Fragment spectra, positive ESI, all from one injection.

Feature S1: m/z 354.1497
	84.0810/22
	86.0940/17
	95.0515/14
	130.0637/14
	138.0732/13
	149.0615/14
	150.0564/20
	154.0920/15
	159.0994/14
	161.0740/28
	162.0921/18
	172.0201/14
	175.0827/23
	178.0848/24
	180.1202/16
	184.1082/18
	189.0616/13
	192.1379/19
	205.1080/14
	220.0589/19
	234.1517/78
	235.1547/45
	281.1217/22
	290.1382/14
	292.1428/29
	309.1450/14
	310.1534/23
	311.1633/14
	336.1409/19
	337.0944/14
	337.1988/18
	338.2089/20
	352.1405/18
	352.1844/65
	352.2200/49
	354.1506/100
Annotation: Mass differences fit H2O to 336.1409. By mass alone: 84.0810 C5H10N+. Possible markers: 84.0810 (lysine or pipecolate immonium). No formula scored well. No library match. Observed at 159 s.

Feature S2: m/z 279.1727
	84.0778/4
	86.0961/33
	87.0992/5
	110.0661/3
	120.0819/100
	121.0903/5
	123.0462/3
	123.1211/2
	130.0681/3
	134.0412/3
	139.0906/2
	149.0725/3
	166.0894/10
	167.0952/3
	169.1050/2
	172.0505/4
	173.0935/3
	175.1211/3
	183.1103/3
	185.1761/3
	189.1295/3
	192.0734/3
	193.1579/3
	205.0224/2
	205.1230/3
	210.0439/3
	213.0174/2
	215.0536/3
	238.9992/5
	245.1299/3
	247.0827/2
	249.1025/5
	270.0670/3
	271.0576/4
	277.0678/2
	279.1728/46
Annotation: [M+H]+ of C15H22N2O3; a weak lead is H-Leu-Phe-OH, CC(C)CC(N)C(=O)NC(Cc1ccccc1)C(=O)O or something close to it. Class: Carboxylic acids and derivatives. Confidence 0.60. Observed at 160 s.
Candidates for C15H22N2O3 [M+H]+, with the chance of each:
- H-Leu-Phe-OH, CC(C)CC(N)C(=O)NC(Cc1ccccc1)C(=O)O, p=0.21
- H-Ile-Phe, CCC(C)C(N)C(=O)NC(Cc1ccccc1)C(=O)O, p=0.03
- none of these, p=0.76
Peak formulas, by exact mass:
- m/z 86.0961 C5H12N+
- m/z 120.0819 C8H10N+
- m/z 279.1728 C15H23N2O3+ precursor

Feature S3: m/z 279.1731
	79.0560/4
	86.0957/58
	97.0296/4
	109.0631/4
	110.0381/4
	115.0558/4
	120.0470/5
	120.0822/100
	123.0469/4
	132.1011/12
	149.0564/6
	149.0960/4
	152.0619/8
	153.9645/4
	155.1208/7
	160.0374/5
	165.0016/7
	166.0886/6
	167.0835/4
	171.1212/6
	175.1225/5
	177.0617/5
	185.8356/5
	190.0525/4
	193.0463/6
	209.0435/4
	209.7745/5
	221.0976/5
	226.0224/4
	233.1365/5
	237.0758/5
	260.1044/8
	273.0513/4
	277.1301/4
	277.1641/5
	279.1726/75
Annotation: Ion formula probably C15H23N2O3+. Class: Carboxylic acids and derivatives. Confidence 0.63. Observed at 161 s.
Peak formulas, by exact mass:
- m/z 79.0560 C6H7+
- m/z 86.0957 C5H12N+
- m/z 97.0296 C5H5O2+
- m/z 120.0822 C8H10N+
- m/z 132.1011 C6H14NO2+
- m/z 149.0960 C10H13O+
- m/z 175.1225 C11H15N2+
- m/z 279.1726 C15H23N2O3+ precursor

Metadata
Organism or sample type: Mus musculus
Instrument: maXis
Preparation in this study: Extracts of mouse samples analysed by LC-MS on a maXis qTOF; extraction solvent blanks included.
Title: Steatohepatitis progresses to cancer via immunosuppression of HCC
